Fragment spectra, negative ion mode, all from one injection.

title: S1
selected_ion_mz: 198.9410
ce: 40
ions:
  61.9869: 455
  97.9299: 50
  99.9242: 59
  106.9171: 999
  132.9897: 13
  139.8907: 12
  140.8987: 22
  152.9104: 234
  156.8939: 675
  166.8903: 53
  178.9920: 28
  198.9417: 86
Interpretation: Reads as inorganic or metal-containing ion. Confidence 0.80. The spectrum may be mixed. RT = 13.7 min

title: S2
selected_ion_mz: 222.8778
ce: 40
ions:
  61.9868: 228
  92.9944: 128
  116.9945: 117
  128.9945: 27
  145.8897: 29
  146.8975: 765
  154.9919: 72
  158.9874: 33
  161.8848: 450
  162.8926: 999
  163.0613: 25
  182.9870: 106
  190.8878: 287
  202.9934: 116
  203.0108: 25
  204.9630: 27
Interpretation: Reads as inorganic or metal-containing ion. Confidence 0.80. RT = 13.7 min

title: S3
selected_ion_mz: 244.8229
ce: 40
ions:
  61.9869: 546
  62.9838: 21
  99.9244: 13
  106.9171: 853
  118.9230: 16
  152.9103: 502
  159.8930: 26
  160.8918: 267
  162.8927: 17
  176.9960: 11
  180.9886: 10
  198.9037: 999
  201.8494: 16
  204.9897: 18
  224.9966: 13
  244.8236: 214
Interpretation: Reads as inorganic or metal-containing ion. Confidence 0.80. The spectrum may be mixed. RT = 13.7 min

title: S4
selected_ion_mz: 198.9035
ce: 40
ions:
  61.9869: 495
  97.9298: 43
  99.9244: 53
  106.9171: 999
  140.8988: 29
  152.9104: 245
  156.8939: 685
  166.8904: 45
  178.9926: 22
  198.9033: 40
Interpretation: Reads as inorganic or metal-containing ion. Confidence 0.80. RT = 13.7 min

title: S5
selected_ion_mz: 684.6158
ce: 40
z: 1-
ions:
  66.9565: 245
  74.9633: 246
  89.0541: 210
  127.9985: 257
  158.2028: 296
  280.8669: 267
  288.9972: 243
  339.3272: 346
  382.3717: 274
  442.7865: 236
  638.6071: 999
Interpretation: The ion is C41H82NO6-. RT = 13.7 min

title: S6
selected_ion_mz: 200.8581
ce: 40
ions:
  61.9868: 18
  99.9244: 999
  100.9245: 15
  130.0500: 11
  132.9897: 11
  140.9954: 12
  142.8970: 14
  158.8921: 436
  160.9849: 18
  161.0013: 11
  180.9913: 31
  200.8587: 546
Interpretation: Reads as inorganic or metal-containing ion. Confidence 0.80. RT = 13.7 min

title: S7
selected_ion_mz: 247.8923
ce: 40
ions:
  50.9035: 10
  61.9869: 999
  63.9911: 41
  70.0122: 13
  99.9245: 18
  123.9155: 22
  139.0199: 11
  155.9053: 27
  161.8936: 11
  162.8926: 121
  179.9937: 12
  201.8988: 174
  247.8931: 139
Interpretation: Reads as inorganic or metal-containing ion. Confidence 0.80. RT = 13.7 min

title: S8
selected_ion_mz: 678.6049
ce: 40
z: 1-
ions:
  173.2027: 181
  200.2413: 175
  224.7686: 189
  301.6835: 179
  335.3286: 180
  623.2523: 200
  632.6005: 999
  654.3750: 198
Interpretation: Tentative composition C42H80NO5-. RT = 13.7 min

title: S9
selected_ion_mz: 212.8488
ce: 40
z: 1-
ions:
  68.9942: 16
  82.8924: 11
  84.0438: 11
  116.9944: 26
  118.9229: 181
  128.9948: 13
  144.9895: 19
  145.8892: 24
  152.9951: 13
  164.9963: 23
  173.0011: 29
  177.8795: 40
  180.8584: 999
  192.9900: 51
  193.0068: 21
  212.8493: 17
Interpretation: Reads as inorganic or metal-containing ion. Confidence 0.80. The spectrum may be mixed. RT = 13.7 min

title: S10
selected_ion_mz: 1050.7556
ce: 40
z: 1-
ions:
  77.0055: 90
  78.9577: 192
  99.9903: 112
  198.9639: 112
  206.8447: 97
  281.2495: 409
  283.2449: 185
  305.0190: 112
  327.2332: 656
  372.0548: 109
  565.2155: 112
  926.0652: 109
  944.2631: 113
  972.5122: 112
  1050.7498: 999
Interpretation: Tentative composition C63H105NO9P-. RT = 13.7 min

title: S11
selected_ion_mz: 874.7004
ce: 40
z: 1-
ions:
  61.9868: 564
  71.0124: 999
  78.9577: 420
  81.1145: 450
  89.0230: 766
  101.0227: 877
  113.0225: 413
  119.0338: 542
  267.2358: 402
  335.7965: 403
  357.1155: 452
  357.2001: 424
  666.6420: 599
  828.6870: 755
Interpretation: Tentative composition C49H96NO11-. This scan alone may not settle the call. RT = 13.8 min

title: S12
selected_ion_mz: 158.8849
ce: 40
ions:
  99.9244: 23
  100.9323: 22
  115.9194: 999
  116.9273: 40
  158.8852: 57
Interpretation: Reads as inorganic or metal-containing ion. Confidence 0.80. The spectrum may be mixed. RT = 13.7 min

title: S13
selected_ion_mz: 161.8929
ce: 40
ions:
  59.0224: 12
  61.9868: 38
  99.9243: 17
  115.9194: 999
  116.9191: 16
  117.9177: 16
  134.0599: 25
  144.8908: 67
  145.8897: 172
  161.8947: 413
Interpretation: Reads as inorganic or metal-containing ion. Confidence 0.80. The spectrum may be mixed. RT = 13.8 min

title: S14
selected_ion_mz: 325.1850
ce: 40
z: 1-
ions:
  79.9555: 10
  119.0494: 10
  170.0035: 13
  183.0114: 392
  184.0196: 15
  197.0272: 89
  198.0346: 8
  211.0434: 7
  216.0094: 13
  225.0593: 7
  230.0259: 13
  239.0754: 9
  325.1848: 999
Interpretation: [M-H]- of C18H30O3S; a weak lead is 4-dodecan-6-ylbenzenesulfonic acid, CCCCCCC(CCCCC)c1ccc(S(=O)(=O)O)cc1 or something close to it. Likely class: Benzene and substituted derivatives. Confidence 0.52. RT = 13.8 min.
Structure candidates for C18H30O3S [M-H]-, most likely first: 4-dodecan-3-ylbenzenesulfonic acid, CCCCCCCCCC(CC)c1ccc(S(=O)(=O)O)cc1 30%; 4-dodecan-2-ylbenzenesulfonic acid, CCCCCCCCCCC(C)c1ccc(S(=O)(=O)O)cc1 9%; 4-dodecan-6-ylbenzenesulfonic acid, CCCCCCC(CCCCC)c1ccc(S(=O)(=O)O)cc1 3%; 4-(4,6,8-trimethylnonan-3-yl)benzenesulfonic acid, CCC(c1ccc(S(=O)(=O)O)cc1)C(C)CC(C)CC(C)C 3%; not listed 55%
Peak assignments: m/z 325.1848 C18H29O3S- (precursor); m/z 197.0272 C9H9O3S-; m/z 183.0114 C8H7O3S-

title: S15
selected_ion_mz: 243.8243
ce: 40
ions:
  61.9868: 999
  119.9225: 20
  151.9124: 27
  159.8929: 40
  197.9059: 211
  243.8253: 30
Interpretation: Reads as inorganic or metal-containing ion. Confidence 0.80. The spectrum may be mixed. RT = 13.7 min

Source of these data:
Species: Mus musculus
Mass spectrometer: Thermo Q Exactive Plus Orbitrap
Method: negative ion mode, reversed phase C18
Treatment: transverse aortic constriction
Genotype: hepatocyte-specific Fgf21 knockout (Alb-Cre)
Time: 8 weeks post-surgery
Material: heart
Sample: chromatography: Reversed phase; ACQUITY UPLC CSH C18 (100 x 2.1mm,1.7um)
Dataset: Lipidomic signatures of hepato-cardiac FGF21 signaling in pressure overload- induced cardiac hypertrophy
